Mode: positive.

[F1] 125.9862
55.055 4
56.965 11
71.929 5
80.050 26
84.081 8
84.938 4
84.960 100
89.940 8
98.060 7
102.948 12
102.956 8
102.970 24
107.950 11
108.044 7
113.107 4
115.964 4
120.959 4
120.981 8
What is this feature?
Likely inorganic or metal-containing ion. Retention time: 6.9 min.

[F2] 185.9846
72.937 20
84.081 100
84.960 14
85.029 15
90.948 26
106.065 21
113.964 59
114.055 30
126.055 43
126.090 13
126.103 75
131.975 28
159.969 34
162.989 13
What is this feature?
Reads as iron adduct ion (FeC5H8NO3+). A better scan would help confirm this. Retention time: 6.9 min.

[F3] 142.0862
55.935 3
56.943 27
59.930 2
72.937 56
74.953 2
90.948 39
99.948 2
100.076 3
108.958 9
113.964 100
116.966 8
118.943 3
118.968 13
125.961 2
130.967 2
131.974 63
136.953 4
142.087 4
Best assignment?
Ion formula C7H12NO2+; adduct and structure open. A better scan would help confirm this. Some main peaks are unassigned, so the spectrum may be mixed. Retention time: 6.9 min.

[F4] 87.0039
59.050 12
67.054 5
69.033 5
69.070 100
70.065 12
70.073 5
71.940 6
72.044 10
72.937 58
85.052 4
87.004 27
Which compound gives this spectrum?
No formula scored well. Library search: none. Retention time: 6.9 min.

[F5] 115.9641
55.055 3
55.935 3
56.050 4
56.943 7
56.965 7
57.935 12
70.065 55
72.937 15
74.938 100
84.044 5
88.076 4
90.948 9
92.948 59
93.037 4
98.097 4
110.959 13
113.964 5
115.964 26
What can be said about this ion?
Reads as nickel adduct ion (NiC2H4NO+). Retention time: 6.9 min.

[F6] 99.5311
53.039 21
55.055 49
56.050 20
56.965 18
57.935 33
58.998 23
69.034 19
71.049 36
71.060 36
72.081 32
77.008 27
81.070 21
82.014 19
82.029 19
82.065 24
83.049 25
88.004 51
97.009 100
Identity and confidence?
No formula scored well. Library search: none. Retention time: 6.9 min.

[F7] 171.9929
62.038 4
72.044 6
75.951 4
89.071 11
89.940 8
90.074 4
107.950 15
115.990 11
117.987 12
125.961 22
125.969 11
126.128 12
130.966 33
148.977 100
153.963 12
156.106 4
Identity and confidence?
Likely inorganic or metal-containing ion. Retention time: 6.9 min.

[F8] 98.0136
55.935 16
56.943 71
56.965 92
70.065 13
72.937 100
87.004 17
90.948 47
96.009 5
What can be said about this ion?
Likely inorganic or metal-containing ion. Retention time: 6.9 min.

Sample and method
Species: Homo sapiens
Method: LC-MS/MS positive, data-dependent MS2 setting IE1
Material: plasma
Project: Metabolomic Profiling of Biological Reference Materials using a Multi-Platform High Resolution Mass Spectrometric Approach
